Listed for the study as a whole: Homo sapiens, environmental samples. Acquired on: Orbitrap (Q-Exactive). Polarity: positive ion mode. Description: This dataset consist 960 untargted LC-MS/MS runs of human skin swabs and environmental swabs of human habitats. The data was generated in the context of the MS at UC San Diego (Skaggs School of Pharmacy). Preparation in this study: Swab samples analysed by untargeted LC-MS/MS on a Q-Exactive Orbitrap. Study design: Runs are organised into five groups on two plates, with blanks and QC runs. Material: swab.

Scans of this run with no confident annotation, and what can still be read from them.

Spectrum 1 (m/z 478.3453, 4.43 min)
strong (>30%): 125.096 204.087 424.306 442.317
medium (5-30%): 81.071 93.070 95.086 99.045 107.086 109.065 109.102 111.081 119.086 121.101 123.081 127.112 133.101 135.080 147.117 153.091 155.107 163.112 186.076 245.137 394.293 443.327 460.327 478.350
Fragments with one fitting formula: 163.112 C11H15O+, 155.107 C9H15O2+, 147.117 C11H15+, 135.080 C9H11O+, 133.101 C10H13+, 127.112 C8H15O+, 125.096 C8H13O+, 123.081 C8H11O+, 121.101 C9H13+, 119.086 C9H11+, 111.081 C7H11O+, 109.102 C8H13+, 109.065 C7H9O+, 107.086 C8H11+, 99.045 C5H7O2+, 95.086 C7H11+, 93.070 C7H9+, 81.071 C6H9+.

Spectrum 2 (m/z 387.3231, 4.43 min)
strong (>30%): 284.258 [C17H34NO2+]
medium (5-30%): 81.070 [C6H9+] 83.086 [C6H11+] 93.070 [C7H9+] 95.086 [C7H11+] 97.102 [C7H13+] 98.060 [C5H8NO+] 105.070 [C8H9+] 107.086 [C8H11+] 109.102 [C8H13+] 121.101 [C9H13+] 123.081 [C8H11O+] 125.096 [C8H13O+] 135.081 [C9H11O+] 137.096 [C9H13O+] 139.050 [C6H7N2O2+] 266.247 [C17H32NO+] 267.255 285.261
weak (<5%): 79.055 [C6H7+] 85.065 [C5H9O+] 100.077 109.066 111.081 [C7H11O+] 119.086 [C9H11+] 153.093 189.112 [C9H17O4+] 254.248 [C16H32NO+]
Ion C21H43N2O4+, likely [M+H]+ of C21H42N2O4; structure open. Likely class: Carboxylic acids and derivatives.
Structure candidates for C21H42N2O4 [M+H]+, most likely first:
- CCCCCCCCCCCC(O)CC(=O)NCCC[N+](C)(C)CC(=O)[O-] (in silico): 7%
- C[N+](C)(CCCNC(=O)CCCCCCCCCCCCCO)CC(=O)[O-] (in silico): 3%
- something else: 90%

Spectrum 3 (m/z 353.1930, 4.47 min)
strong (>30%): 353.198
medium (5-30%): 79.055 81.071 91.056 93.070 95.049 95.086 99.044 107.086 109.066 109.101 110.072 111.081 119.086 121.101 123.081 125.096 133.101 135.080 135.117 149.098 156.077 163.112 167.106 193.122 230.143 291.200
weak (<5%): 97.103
Fragments with one fitting formula: 163.112 C11H15O+, 156.077 C6H10N3O2+, 135.117 C10H15+, 133.101 C10H13+, 125.096 C8H13O+, 123.081 C8H11O+, 121.101 C9H13+, 119.086 C9H11+, 111.081 C7H11O+, 109.101 C8H13+, 107.086 C8H11+, 99.044 C5H7O2+, 95.086 C7H11+, 95.049 C6H7O+, 93.070 C7H9+, 81.071 C6H9+, 79.055 C6H7+. Formula candidates: C15H25N6O4+ (score 0.23, explains 96%).

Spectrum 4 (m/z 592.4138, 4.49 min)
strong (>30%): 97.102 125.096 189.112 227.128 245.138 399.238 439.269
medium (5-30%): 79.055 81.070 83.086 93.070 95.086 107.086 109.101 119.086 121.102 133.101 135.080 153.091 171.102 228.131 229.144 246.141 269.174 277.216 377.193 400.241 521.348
Fragments with one fitting formula: 171.102 C9H15O3+, 133.101 C10H13+, 125.096 C8H13O+, 121.102 C9H13+, 119.086 C9H11+, 109.101 C8H13+, 107.086 C8H11+, 97.102 C7H13+, 95.086 C7H11+, 93.070 C7H9+, 83.086 C6H11+, 81.070 C6H9+, 79.055 C6H7+.

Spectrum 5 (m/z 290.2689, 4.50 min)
strong (>30%): 254.248 [C16H32NO+] 272.258 [C16H34NO2+] 273.186 290.269 [C16H36NO3+ precursor]
medium (5-30%): 79.055 [C6H7+] 81.070 [C6H9+] 83.086 [C6H11+] 93.070 [C7H9+] 95.086 [C7H11+] 97.102 [C7H13+] 99.081 [C6H11O+] 105.070 [C8H9+] 107.086 [C8H11+] 109.065 [C7H9O+] 109.103 119.086 [C9H11+] 121.101 [C9H13+] 133.101 [C10H13+] 135.081 135.117 [C10H15+] 145.101 147.117 [C11H15+] 163.112 175.112 242.248 [C15H32NO+] 245.190 255.250 273.262
Best ion formula, uncertain: C16H36NO3+.

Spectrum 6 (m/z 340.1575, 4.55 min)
strong (>30%): 174.128 [C12H16N+] 340.157 [C20H23ClN3+ precursor]
medium (5-30%): 140.026 [C7H7ClN+] 146.096 [C10H12N+] 175.131
weak (<5%): 142.023 145.089 168.057 173.120 185.107 199.123 [C13H15N2+]
Ion C20H23ClN3+, likely [M]+ of C20H23ClN3; structure open.
Structure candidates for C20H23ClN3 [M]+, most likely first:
- CC[N+]1=C(C=NN(C)c2ccc(Cl)cc2)C(C)(C)c2ccccc21: 32%
- something else: 68%

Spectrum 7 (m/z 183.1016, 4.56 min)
strong (>30%): 81.071 [C6H9+] 83.086 [C6H11+] 93.071 [C7H9+] 95.050 [C6H7O+] 95.086 [C7H11+] 97.065 [C6H9O+] 97.102 [C7H13+] 99.044 [C5H7O2+] 113.964 123.044 [C7H7O2+] 123.081 [C8H11O+] 125.060 [C7H9O2+] 131.974 137.096 [C9H13O+] 165.091 [C10H13O2+] 183.102 [C10H15O3+ precursor]
medium (5-30%): 79.055 107.086 [C8H11+] 109.102 [C8H13+] 111.081 [C7H11O+] 119.086 [C9H11+] 125.096 [C8H13O+] 140.047 [C7H8O3+•] 147.081 [C10H11O+] 153.055 [C8H9O3+] 155.070 [C8H11O3+] 156.141 159.970
Ion C10H15O3+, likely [M+H]+ of C10H14O3; structure open.

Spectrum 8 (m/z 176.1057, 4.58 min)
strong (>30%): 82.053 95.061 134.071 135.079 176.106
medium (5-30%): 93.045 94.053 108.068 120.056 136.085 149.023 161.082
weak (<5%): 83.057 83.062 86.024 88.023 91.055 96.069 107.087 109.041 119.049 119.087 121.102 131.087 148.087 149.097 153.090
Fragments with one fitting formula: 134.071 C7H8N3+, 120.056 C6H6N3+.

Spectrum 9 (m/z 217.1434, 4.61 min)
strong (>30%): 97.102 [C7H13+] 125.096 [C8H13O+] 203.128 [C10H19O4+]
medium (5-30%): 79.055 [C6H7+] 81.070 [C6H9+] 83.086 [C6H11+] 93.070 [C7H9+] 98.105 107.086 [C8H11+] 111.081 [C7H11O+] 126.100 135.080 [C9H11O+] 153.091 [C9H13O2+] 157.122 [C9H17O2+] 204.131
weak (<5%): 84.090 91.055 108.089 109.103 136.085 139.075 143.108 157.086 171.102 185.117 189.112 217.146 [C11H21O4+ precursor]
Tentatively Dimethyl azelate, COC(=O)CCCCCCCC(=O)OC or a related isomer (C11H20O4, [M+H]+). Likely class: Fatty Acyls.
Structure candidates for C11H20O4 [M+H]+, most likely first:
- Dimethyl azelate, COC(=O)CCCCCCCC(=O)OC: 50%
- 10-Methoxy-10-oxodecanoic acid, COC(=O)CCCCCCCCC(=O)O: 4%
- something else: 46%

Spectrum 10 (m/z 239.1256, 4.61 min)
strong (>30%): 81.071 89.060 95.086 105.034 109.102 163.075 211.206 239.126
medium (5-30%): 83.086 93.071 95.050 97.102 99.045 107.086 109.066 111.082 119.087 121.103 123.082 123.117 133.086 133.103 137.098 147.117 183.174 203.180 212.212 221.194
Ion formula C11H20NaO4+; adduct and structure open. Another ion of the same compound would help confirm this.

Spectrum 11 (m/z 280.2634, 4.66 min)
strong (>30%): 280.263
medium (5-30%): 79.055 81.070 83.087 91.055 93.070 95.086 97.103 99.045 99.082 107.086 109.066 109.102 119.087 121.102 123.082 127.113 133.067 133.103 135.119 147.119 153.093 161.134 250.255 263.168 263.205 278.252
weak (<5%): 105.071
Ion formula C18H34NO+; adduct and structure open. This scan alone may not settle the call.

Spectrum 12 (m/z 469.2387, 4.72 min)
strong (>30%): 469.239 [C22H38NaO9+ precursor]
medium (5-30%): 81.071 [C6H9+] 93.071 95.086 [C7H11+] 99.045 107.087 109.103 121.102 [C9H13+] 125.098
weak (<5%): 79.055 [C6H7+] 83.050 83.086 [C6H11+] 95.050 [C6H7O+] 97.102 [C7H13+] 99.081 [C6H11O+] 109.066 111.081 [C7H11O+] 119.087 [C9H11+] 123.081 [C8H11O+] 123.118 127.076 [C7H11O2+] 127.114 131.087 133.102 [C10H13+] 135.082 [C9H11O+] 145.102 [C11H13+] 147.119 175.114
Best ion formula, uncertain: C22H38NaO9+. This scan alone may not settle the call.

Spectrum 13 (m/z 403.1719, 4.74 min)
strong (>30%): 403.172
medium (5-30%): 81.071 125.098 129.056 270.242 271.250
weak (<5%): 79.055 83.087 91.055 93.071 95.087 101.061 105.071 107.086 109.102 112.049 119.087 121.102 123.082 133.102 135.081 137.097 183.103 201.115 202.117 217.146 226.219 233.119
Fragments with one fitting formula: 107.086 C8H11+, 79.055 C6H7+.

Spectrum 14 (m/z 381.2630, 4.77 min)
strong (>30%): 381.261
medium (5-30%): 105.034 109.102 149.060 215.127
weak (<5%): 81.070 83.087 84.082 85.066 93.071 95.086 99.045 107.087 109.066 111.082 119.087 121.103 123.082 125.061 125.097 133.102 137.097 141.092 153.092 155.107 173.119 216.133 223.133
Formula candidates: C22H37O5+ (score 0.59, explains 57%). If C22H37O5+: peaks explained: 223.133 C13H19O3+, 215.127 C11H19O4+, 155.107 C9H15O2+, 149.060 C9H9O2+, 137.097 C9H13O+, 133.102 C10H13+, 109.102 C8H13+, 109.066 C7H9O+, 105.034 C7H5O+, 95.086 C7H11+, 81.070 C6H9+.

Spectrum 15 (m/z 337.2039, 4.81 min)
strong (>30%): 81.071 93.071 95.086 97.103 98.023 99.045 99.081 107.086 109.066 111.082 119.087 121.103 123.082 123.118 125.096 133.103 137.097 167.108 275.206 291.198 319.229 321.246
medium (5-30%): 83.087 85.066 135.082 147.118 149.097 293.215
Losses from the precursor: CO2 to 293.215. Fragments with one fitting formula: 125.096 C8H13O+, 107.086 C8H11+, 95.086 C7H11+, 81.071 C6H9+.

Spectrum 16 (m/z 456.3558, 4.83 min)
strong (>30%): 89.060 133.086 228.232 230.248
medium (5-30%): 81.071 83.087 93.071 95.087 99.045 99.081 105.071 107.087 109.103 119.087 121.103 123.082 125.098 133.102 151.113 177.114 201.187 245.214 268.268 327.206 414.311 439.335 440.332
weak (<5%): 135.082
Losses from the precursor: C3H6 to 414.311. Fragments with one fitting formula: 133.086 C6H13O3+, 89.060 C4H9O2+.

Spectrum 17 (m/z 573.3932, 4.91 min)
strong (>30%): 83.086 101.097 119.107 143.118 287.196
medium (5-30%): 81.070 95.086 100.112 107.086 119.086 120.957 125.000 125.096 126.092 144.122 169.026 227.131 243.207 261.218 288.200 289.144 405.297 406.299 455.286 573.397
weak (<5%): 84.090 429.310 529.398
Best ion formula, uncertain: C38H53O4+. Another ion of the same compound would help confirm this. Much of the strong signal is not assigned to this ion.

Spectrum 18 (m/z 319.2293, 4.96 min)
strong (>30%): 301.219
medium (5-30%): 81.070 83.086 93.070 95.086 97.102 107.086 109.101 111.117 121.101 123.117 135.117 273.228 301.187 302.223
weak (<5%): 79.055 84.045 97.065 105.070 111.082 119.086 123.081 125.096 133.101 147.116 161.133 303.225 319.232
Losses from the precursor: H2O to 301.219. Formula candidates: C17H35O3S+ (score 0.84, explains 84%). The first would be C17H34O3S as [M+H]+. If C17H35O3S+: fragment formulas: 301.219 C17H33O2S+, 135.117 C10H15+, 133.101 C10H13+, 125.096 C8H13O+, 123.117 C9H15+, 121.101 C9H13+, 119.086 C9H11+, 111.117 C8H15+, 109.101 C8H13+, 107.086 C8H11+, 97.102 C7H13+, 95.086 C7H11+, 93.070 C7H9+, 83.086 C6H11+, 81.070 C6H9+.

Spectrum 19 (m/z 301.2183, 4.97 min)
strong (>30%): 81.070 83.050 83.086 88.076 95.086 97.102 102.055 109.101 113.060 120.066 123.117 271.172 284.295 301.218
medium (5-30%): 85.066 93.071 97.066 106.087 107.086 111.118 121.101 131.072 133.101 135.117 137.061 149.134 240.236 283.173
Fragments with one fitting formula: 135.117 C10H15+, 123.117 C9H15+, 113.060 C6H9O2+, 109.101 C8H13+, 107.086 C8H11+, 97.102 C7H13+, 95.086 C7H11+, 88.076 C4H10NO+, 83.086 C6H11+, 83.050 C5H7O+, 81.070 C6H9+.
